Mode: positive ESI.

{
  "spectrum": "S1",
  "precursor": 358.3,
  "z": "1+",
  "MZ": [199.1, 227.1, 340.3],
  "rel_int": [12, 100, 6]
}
Best ion formula, uncertain: C18H36N3O4+. The call may need more than this one scan. Observed at 2659 s. Energy setting: 35.

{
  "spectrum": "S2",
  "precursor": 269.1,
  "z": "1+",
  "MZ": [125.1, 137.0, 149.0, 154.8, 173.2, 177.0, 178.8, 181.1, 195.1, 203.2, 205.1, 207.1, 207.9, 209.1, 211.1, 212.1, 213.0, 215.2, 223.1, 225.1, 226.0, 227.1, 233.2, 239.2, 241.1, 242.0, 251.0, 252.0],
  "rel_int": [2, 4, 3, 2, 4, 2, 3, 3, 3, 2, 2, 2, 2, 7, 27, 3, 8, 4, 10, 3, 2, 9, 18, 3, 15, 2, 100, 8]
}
Best ion formula, uncertain: C14H21O5+. The call may need more than this one scan. Observed at 2661 s. Energy setting: 35.

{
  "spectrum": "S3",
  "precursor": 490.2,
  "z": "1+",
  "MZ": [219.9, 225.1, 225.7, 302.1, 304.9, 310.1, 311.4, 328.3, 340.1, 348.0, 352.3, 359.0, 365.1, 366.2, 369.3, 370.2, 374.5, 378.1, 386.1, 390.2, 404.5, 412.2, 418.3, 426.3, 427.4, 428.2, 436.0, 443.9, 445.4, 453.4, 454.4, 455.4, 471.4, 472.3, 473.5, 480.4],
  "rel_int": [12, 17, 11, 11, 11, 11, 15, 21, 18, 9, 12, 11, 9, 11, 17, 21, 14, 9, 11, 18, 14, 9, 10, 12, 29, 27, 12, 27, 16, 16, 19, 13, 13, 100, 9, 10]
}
Best ion formula, uncertain: C23H32N5O7+. The call may need more than this one scan. Observed at 2662 s. Energy setting: 35.

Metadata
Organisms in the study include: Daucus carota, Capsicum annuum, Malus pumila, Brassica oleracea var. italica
Mass spectrometer: LTQ-FT (Thermo Fisher Scientific)
Run details: tissue: peeled fruit; organism: Citrus unshiu; isolate: KDRI2022_SE62_KP010
Dataset: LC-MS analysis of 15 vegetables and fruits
